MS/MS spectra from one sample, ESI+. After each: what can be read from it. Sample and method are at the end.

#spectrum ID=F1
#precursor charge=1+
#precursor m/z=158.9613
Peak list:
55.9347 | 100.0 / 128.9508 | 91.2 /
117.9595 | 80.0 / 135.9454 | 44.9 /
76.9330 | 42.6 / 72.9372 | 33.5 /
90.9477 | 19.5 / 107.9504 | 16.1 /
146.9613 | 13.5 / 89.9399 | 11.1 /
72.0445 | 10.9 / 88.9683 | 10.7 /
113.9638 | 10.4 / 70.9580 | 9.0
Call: Reads as inorganic or metal-containing ion. Estimated probability 0.80. Retention time: 354 s.

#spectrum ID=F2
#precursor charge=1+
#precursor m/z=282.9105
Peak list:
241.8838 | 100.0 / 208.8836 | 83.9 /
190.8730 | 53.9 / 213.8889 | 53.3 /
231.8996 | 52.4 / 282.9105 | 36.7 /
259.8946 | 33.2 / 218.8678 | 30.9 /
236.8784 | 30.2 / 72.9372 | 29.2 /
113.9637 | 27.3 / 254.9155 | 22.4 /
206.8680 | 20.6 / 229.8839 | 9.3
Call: Reads as inorganic or metal-containing ion. Estimated probability 0.80. Retention time: 354 s.

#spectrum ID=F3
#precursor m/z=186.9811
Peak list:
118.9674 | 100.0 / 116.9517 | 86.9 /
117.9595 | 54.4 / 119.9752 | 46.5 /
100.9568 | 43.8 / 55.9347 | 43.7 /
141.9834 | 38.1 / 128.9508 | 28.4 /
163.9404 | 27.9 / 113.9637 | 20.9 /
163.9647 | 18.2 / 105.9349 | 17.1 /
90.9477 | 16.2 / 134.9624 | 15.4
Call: Reads as inorganic or metal-containing ion. Estimated probability 0.80. Retention time: 350 s.

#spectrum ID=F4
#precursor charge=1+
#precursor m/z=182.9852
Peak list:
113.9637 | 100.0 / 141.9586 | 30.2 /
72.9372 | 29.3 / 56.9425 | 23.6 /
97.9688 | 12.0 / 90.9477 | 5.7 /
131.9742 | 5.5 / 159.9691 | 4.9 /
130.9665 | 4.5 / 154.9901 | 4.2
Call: Reads as inorganic or metal-containing ion. Estimated probability 0.80. Retention time: 356 s.

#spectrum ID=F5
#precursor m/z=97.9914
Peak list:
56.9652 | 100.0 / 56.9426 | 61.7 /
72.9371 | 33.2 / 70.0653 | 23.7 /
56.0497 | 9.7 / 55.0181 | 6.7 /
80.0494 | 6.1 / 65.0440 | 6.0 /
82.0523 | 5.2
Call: Unassigned. Retention time: 348 s.

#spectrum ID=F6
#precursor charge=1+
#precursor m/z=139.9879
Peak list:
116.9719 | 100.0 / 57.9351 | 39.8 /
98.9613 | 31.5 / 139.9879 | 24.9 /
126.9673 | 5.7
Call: Reads as inorganic or metal-containing ion. Estimated probability 0.80. Retention time: 343 s.

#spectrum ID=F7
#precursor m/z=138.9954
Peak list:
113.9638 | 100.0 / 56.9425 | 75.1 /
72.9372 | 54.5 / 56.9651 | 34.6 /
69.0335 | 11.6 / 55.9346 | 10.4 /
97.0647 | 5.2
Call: Reads as inorganic or metal-containing ion. Estimated probability 0.80. Retention time: 346 s.

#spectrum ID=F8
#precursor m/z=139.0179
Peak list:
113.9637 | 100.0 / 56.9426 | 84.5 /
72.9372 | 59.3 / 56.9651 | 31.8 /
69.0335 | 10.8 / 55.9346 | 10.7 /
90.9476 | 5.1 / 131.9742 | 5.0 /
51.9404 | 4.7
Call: Reads as inorganic or metal-containing ion. Estimated probability 0.80. Retention time: 346 s.

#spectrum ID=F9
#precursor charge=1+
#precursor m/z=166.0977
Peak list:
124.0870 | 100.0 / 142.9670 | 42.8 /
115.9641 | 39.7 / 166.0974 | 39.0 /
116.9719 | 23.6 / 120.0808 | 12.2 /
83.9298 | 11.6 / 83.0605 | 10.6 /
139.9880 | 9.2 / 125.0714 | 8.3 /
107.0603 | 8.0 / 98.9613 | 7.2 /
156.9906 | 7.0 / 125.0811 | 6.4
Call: Ion C8H12N3O+, likely [M+H]+ of C8H11N3O; structure open. Retention time: 336 s.

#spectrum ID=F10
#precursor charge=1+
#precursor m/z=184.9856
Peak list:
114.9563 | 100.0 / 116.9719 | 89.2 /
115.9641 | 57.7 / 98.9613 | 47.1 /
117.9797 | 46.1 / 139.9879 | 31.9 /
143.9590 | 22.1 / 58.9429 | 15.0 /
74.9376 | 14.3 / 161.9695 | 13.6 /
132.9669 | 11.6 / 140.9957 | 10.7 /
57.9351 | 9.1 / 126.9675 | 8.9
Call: Reads as inorganic or metal-containing ion. Estimated probability 0.80. Retention time: 338 s.

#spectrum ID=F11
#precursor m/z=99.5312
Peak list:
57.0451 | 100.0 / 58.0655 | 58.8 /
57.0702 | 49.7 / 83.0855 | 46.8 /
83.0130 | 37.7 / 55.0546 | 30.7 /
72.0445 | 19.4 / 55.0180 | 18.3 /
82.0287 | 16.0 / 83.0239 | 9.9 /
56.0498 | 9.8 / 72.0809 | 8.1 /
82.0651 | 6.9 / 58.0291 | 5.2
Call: No confident match or formula. Retention time: 347 s.

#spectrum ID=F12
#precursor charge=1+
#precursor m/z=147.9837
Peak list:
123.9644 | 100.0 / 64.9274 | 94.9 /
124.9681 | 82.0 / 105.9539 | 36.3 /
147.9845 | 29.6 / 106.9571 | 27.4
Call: Reads as inorganic or metal-containing ion. Estimated probability 0.80. Retention time: 349 s.

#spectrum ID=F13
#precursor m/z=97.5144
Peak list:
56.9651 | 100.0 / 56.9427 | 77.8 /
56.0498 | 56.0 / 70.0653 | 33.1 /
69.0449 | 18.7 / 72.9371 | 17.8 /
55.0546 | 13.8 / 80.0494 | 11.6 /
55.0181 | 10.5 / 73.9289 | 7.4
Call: Unassigned. Retention time: 346 s.

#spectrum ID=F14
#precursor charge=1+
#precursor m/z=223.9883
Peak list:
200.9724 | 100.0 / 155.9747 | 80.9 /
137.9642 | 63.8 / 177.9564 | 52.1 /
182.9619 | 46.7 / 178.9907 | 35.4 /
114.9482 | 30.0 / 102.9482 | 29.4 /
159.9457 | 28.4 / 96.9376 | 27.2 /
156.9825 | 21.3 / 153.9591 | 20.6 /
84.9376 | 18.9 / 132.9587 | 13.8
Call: Reads as inorganic or metal-containing ion. Estimated probability 0.80. Retention time: 336 s.

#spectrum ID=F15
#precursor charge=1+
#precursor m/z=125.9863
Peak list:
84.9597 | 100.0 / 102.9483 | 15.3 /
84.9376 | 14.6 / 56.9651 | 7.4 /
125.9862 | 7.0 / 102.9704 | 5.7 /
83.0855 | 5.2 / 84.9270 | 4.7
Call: Likely calcium adduct ion: CaC3H4NO2+. Estimated probability 0.65. Retention time: 351 s.

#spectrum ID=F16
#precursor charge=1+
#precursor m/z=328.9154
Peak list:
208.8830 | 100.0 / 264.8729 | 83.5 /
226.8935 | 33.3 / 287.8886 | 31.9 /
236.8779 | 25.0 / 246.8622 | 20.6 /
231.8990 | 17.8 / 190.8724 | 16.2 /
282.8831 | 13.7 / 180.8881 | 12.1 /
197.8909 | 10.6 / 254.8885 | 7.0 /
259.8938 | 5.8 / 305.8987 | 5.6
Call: Reads as inorganic or metal-containing ion. Estimated probability 0.80. Retention time: 354 s.

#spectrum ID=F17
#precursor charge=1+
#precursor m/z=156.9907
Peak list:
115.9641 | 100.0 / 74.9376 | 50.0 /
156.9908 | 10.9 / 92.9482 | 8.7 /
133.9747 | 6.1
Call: Reads as inorganic or metal-containing ion. Estimated probability 0.80. Retention time: 337 s.

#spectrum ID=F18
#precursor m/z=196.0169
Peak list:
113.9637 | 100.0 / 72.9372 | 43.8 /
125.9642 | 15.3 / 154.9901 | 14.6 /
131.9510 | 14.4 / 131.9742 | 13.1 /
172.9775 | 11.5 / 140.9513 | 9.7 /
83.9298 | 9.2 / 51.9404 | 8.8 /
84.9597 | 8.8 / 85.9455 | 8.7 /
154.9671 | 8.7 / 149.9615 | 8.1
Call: Reads as inorganic or metal-containing ion. Estimated probability 0.80. Retention time: 350 s.

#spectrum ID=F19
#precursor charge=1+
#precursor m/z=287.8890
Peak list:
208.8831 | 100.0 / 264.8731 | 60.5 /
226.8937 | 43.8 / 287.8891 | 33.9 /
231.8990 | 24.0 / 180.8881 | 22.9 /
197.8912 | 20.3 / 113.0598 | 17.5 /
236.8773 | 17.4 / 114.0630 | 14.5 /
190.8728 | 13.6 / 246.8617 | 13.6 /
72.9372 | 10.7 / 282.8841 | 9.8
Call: Reads as inorganic or metal-containing ion. Estimated probability 0.80. Retention time: 349 s.

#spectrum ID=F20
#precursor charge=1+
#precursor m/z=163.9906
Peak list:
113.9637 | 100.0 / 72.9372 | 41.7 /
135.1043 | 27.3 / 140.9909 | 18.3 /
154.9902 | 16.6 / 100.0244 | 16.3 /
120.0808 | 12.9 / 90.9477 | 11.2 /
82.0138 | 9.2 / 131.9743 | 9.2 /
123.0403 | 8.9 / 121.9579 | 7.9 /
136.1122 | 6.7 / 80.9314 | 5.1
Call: Likely iron adduct ion: FeC5H6N3+. A better scan would help confirm this. Estimated probability 0.88. Retention time: 340 s.

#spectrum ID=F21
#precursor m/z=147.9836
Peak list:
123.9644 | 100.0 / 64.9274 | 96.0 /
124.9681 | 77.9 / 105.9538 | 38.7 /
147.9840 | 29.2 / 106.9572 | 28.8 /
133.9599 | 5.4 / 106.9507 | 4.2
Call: Reads as inorganic or metal-containing ion. Estimated probability 0.80. Retention time: 338 s.

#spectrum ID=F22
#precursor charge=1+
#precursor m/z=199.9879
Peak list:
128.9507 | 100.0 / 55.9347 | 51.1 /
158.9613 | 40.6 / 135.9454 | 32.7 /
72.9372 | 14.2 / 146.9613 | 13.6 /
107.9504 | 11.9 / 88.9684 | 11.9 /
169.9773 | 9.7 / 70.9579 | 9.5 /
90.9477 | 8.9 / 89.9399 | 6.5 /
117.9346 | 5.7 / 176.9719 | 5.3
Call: Reads as inorganic or metal-containing ion. Estimated probability 0.80. Retention time: 352 s.

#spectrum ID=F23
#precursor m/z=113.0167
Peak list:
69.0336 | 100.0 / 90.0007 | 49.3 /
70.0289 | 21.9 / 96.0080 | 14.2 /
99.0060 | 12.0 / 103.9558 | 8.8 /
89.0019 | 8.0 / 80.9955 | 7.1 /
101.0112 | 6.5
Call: Not annotated. Retention time: 346 s.

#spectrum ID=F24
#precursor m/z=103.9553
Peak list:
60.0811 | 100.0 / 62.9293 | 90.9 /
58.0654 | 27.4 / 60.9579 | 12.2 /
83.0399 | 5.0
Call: Unknown. Retention time: 348 s.

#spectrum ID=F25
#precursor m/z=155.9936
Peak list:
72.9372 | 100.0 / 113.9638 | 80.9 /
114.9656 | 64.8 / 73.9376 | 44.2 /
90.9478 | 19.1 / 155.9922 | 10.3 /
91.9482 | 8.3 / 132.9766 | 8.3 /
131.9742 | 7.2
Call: Reads as inorganic or metal-containing ion. Estimated probability 0.80. Retention time: 351 s.

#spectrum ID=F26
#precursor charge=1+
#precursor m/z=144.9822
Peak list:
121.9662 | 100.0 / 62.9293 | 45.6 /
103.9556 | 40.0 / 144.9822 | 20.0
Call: Reads as inorganic or metal-containing ion. Estimated probability 0.80. Retention time: 346 s.

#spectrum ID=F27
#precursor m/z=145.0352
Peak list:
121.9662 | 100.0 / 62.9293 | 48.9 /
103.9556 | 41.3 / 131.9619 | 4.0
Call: Reads as inorganic or metal-containing ion. Estimated probability 0.80. Retention time: 355 s.

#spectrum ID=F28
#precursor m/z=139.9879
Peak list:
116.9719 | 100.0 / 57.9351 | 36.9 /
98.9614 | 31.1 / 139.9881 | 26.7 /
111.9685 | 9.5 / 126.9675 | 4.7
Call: Reads as inorganic or metal-containing ion. A better scan would help confirm this. Estimated probability 0.78. Retention time: 354 s.

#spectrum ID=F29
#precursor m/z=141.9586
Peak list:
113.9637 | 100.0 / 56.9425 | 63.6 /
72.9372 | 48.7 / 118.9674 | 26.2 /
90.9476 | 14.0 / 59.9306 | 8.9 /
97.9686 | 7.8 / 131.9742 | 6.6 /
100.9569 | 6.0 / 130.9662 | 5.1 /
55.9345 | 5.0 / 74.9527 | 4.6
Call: Reads as inorganic or metal-containing ion. Estimated probability 0.80. Retention time: 356 s.

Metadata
Instrument: Q Exactive
Study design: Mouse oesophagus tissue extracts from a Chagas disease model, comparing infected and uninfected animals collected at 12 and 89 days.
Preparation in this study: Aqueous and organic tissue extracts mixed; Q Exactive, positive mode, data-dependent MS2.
Run type: pooled QC
Method: Q Exactive, positive mode, ddMS2
Project: Mice GIMap Oesophagus Positive
